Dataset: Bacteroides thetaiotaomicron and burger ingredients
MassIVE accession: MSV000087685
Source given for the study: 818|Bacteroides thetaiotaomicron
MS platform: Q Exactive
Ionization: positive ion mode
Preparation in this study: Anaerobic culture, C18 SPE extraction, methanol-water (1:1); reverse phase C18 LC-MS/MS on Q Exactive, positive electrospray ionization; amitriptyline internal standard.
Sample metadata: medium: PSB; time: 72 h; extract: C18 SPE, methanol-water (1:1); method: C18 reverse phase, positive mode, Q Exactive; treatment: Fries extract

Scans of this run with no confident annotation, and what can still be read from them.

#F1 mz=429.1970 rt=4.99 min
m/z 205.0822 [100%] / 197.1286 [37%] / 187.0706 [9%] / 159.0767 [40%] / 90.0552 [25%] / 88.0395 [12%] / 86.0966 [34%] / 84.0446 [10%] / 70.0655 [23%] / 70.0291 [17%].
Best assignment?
Likely formula C18H28N4O8 ([M+H]+, ion C18H29N4O8+).

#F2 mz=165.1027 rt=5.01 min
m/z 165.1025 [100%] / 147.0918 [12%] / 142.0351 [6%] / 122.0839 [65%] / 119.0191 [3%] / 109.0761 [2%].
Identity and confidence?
Neutral losses: H2O to 147.0918. Ion formula C9H13N2O+; adduct and structure open. This scan alone may not settle the call.

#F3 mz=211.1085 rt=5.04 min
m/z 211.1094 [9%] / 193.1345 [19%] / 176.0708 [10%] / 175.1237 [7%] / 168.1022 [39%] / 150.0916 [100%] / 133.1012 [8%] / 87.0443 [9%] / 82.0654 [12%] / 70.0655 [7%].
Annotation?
Neutral losses: HNCO to 168.1022, C5H7NO3 to 82.0654. Likely formula C10H14N2O3 ([M+H]+, ion C10H15N2O3+).

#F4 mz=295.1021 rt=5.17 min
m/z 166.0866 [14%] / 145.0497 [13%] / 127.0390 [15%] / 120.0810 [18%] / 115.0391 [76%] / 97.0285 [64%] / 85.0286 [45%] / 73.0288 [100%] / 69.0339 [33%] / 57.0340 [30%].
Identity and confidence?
Neutral losses: C6H12O6 to 115.0391. By mass alone: 115.0391 C5H7O3+, 97.0285 C5H5O2+, 85.0286 C4H5O2+, 73.0288 C3H5O2+, 69.0339 C4H5O+.

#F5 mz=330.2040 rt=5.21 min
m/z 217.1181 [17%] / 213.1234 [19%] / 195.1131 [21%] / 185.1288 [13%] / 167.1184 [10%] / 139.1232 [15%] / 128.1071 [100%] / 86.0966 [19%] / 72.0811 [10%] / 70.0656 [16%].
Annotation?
Likely formula C15H27N3O5 ([M+H]+, ion C15H28N3O5+). Class: Carboxylic acids and derivatives.

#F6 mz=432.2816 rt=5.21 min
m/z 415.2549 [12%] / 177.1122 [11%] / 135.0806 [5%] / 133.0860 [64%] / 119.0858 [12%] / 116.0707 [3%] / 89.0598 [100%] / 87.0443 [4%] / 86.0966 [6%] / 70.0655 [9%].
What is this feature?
Neutral losses: NH3 to 415.2549. Likely Nonaethylene glycol, OCCOCCOCCOCCOCCOCCOCCOCCOCCO (C18H38O10, [M+NH4]+). Class: Organooxygen compounds.
Candidates for C18H38O10 [M+NH4]+, with the chance of each: Nonaethylene glycol, OCCOCCOCCOCCOCCOCCOCCOCCOCCO: 0.85; other: 0.15

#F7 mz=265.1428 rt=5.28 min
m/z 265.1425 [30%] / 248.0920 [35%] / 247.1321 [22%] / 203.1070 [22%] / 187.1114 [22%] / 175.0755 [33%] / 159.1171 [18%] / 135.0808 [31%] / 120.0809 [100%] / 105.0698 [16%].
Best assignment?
Neutral losses: H2O to 247.1321. By mass alone: 159.1171 C12H15+, 135.0808 C9H11O+, 120.0809 C8H10N+, 105.0698 C8H9+. Often a marker: 120.0809 (phenylalanine immonium); isomers are possible.

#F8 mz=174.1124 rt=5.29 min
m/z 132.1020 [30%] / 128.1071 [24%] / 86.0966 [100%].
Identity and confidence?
Neutral losses: C2H2O to 132.1020, CH2O2 to 128.1071. Tentatively N-acetyl-l-leucine, CC(=O)NC(CC(C)C)C(=O)O or a related isomer (C8H15NO3, [M+H]+). Class: Carboxylic acids and derivatives.
Candidates for C8H15NO3 [M+H]+, with the chance of each: N-acetyl-l-leucine, CC(=O)NC(CC(C)C)C(=O)O: 0.63; N-Acetyl-allo-isoleucine, CCC(C)C(NC(C)=O)C(=O)O: 0.06; N-acetyl-d-norleucine, CCCCC(NC(C)=O)C(=O)O: 0.06; other: 0.25

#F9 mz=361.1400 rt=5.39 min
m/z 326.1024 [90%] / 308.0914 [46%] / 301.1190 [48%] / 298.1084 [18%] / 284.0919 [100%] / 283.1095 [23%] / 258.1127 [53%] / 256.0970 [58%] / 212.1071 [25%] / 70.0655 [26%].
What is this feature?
Neutral losses: H2O + NH3 to 326.1024, C2H4O2 to 301.1190. By mass alone: 70.0655 C4H8N+. Often a marker: 70.0655 (proline immonium); isomers are possible. Formula candidates: C18H21N2O6+ (89% of fragment height). Top candidate: [M+H]+ of C18H20N2O6.

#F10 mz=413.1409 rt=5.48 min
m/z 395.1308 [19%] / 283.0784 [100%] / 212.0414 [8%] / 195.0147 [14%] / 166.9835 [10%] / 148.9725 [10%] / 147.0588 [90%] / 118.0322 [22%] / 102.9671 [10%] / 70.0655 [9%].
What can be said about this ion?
Neutral losses: H2O to 395.1308. By mass alone: 70.0655 C4H8N+.

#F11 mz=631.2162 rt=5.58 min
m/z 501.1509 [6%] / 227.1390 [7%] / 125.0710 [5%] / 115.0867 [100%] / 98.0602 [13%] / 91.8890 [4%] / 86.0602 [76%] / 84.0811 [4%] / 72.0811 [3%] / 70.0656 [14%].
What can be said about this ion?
By mass alone: 115.0867 C5H11N2O+, 98.0602 C5H8NO+, 86.0602 C4H8NO+, 70.0656 C4H8N+.

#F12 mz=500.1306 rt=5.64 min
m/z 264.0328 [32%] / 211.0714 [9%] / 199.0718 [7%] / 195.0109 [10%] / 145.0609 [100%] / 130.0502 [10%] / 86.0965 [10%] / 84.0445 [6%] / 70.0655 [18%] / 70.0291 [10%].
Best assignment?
By mass alone: 145.0609 C5H9N2O3+, 130.0502 C5H8NO3+, 86.0965 C5H12N+, 70.0655 C4H8N+, 70.0291 C3H4NO+. Often a marker: 70.0655 (proline immonium); isomers are possible.

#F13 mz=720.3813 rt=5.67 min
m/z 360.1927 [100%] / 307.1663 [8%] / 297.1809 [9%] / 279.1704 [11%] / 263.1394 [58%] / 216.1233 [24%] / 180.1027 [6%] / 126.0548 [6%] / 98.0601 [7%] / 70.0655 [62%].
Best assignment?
By mass alone: 126.0548 C6H8NO2+, 98.0601 C5H8NO+, 70.0655 C4H8N+. Often a marker: 70.0655 (proline immonium); isomers are possible.

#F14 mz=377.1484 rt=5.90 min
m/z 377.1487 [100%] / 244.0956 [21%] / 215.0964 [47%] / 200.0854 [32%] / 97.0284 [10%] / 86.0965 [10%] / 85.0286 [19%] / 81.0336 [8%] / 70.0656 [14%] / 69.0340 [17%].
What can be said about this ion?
Neutral losses: C6H10O5 to 215.0964. By mass alone: 97.0284 C5H5O2+, 86.0965 C5H12N+, 85.0286 C4H5O2+, 70.0656 C4H8N+, 69.0340 C4H5O+. Often a marker: 86.0965 (leucine or isoleucine immonium), 70.0656 (proline immonium); isomers are possible.

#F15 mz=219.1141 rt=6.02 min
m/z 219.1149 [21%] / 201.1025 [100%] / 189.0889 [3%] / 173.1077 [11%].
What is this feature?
Neutral losses: H2O to 201.1025, CH2O2 to 173.1077. Likely formula C12H14N2O2 ([M+H]+, ion C12H15N2O2+).

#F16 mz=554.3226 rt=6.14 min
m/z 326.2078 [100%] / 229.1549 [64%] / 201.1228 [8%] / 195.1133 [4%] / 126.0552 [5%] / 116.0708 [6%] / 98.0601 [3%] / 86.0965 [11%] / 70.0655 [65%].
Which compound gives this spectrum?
By mass alone: 126.0552 C6H8NO2+, 116.0708 C5H10NO2+, 86.0965 C5H12N+, 70.0655 C4H8N+. Often a marker: 70.0655 (proline immonium); isomers are possible. Formula candidates: C31H44N3O6+ (93% of fragment height).

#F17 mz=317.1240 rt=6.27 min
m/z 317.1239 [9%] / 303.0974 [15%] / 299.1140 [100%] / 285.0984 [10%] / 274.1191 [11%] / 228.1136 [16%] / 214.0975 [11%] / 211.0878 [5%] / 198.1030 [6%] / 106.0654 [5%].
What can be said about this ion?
Neutral losses: H2O to 299.1140, CH4O to 285.0984, HNCO to 274.1191. Tentative composition C15H17N4O4+. This scan alone may not settle the call.

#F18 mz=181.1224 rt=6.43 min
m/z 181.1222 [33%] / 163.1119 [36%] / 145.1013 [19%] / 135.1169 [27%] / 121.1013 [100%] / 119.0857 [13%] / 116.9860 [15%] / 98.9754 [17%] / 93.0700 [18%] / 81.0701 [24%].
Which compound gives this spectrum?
Neutral losses: H2O to 163.1119, 2 H2O to 145.1013, CH2O2 to 135.1169, C2H4O2 to 121.1013. Likely formula C11H16O2 ([M+H]+, ion C11H17O2+).

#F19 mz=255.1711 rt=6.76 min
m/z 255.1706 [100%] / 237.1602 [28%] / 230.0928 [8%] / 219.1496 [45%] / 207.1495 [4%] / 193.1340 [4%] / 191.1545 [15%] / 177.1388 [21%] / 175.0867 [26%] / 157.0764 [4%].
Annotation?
Neutral losses: H2O to 237.1602, 2 H2O to 219.1496, CH2O2 + H2O to 191.1545. Formula candidates: C13H23N2O3+ (87% of fragment height). Top candidate: [M+H]+ of C13H22N2O3.

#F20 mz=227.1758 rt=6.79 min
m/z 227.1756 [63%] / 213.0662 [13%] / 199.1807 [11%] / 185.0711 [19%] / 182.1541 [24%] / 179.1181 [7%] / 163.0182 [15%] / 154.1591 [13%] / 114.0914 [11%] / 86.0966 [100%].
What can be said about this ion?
Neutral losses: CO to 199.1807, CH3NO to 182.1541. Tentatively Cyclo(L-leucyl-leucyl), CC(C)CC1NC(=O)C(CC(C)C)NC1=O or a related isomer (C12H22N2O2, [M+H]+).
Candidates for C12H22N2O2 [M+H]+, with the chance of each: Cyclo(L-leucyl-leucyl), CC(C)CC1NC(=O)C(CC(C)C)NC1=O: 0.54; Cyclo-(Leu-Ile), CCC(C)C1N=C(O)C(CC(C)C)N=C1O: 0.08; cyclo(L-isoleucyl-isoleucyl), CCC(C)C1NC(=O)C(C(C)CC)NC1=O: 0.04; other: 0.34

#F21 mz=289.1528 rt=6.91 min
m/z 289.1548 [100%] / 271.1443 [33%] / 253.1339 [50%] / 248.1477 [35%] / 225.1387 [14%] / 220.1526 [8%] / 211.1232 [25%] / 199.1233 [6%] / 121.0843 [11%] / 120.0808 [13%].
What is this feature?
By mass alone: 120.0808 C8H10N+. Often a marker: 120.0808 (phenylalanine immonium); isomers are possible.

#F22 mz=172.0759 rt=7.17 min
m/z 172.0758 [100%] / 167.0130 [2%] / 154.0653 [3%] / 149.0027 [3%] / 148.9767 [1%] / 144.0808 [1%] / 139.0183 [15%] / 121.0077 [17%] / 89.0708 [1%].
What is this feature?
Neutral losses: H2O to 154.0653. Tentative composition C11H10NO+. This spectrum alone may not be enough to confirm it.

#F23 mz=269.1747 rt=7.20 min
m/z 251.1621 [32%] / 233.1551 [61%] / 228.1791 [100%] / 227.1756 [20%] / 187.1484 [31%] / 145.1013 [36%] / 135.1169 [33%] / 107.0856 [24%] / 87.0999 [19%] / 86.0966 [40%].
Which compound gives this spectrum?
By mass alone: 135.1169 C10H15+, 107.0856 C8H11+, 86.0966 C5H12N+. Often a marker: 86.0966 (leucine or isoleucine immonium); isomers are possible.

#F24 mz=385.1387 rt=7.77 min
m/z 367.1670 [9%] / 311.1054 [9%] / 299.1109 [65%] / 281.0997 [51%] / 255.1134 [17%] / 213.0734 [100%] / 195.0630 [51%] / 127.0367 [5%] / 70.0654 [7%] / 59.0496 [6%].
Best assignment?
By mass alone: 70.0654 C4H8N+, 59.0496 C3H7O+.

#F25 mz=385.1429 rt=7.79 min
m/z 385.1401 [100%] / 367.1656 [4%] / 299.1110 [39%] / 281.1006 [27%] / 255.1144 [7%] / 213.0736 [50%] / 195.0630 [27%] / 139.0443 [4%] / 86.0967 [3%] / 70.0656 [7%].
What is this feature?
By mass alone: 86.0967 C5H12N+, 70.0656 C4H8N+.

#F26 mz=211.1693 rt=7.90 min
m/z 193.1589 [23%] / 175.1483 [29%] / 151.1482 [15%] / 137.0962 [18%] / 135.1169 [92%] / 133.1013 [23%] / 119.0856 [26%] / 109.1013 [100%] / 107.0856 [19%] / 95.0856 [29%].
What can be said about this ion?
Neutral losses: H2O to 193.1589, 2 H2O to 175.1483, C2H4O2 to 151.1482. By mass alone: 137.0962 C9H13O+, 135.1169 C10H15+, 109.1013 C8H13+, 107.0856 C8H11+, 95.0856 C7H11+.

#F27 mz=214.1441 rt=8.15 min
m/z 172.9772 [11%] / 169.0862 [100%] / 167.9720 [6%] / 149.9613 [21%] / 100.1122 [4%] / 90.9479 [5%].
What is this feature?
Neutral losses: C2H7N to 169.0862. Tentative composition C11H20NO3+. Another ion of the same compound would help confirm this.

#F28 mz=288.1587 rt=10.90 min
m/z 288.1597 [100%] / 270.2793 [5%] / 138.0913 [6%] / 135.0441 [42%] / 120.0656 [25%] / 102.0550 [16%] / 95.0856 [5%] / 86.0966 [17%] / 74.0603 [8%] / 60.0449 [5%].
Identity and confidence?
Likely formula C17H21NO3 ([M+H]+, ion C17H22NO3+).
Candidates for C17H21NO3 [M+H]+, with the chance of each: Piperanine, O=C(C=CCCc1ccc2c(c1)OCO2)N1CCCCC1: 0.18; other: 0.82

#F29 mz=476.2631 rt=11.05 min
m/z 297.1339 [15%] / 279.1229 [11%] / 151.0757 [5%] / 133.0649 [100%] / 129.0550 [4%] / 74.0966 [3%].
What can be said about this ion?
Tentative composition C26H38NO7+. This scan alone may not settle the call.

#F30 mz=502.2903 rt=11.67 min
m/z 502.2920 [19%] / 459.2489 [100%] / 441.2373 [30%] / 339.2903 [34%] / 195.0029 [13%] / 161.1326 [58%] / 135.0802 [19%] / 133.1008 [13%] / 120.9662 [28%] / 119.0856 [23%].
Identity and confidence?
Likely formula C23H46NO7P ([M+Na]+, ion C23H46NNaO7P+). Class: Glycerophospholipids.

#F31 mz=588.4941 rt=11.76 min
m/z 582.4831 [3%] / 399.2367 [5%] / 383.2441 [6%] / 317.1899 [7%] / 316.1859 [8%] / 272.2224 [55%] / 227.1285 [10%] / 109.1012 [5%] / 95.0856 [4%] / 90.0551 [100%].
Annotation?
By mass alone: 109.1012 C8H13+, 90.0551 C3H8NO2+. Formula candidates: C32H66N3O6+ (74% of fragment height).

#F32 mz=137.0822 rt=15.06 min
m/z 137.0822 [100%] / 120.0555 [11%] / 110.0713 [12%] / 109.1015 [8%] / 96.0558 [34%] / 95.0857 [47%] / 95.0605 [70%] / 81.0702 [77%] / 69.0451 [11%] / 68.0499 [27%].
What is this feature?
Neutral losses: NH3 to 120.0555, HCN to 110.0713. Ion formula C6H9N4+; adduct and structure open.
